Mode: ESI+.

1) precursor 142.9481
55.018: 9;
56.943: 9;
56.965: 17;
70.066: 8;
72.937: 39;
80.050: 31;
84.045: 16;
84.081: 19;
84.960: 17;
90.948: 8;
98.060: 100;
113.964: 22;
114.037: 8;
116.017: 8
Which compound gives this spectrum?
Likely iron adduct ion: FeC3H5NS+. This scan alone may not settle the call. Confidence 0.95. Retention 20 s.

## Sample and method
Species: Mus musculus
MS platform: Q Exactive
Study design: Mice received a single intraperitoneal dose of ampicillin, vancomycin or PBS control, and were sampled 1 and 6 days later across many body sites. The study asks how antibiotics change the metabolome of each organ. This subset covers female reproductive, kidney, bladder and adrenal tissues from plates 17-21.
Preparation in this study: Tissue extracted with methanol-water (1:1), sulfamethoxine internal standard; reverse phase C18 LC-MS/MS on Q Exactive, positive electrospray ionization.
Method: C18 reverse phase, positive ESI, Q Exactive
Material: vagina
Sex: female
Extract: methanol-water (1:1)
Title: ABX 3D Mouse Plates 17-21
Keywords: Antibiotics, mouse models
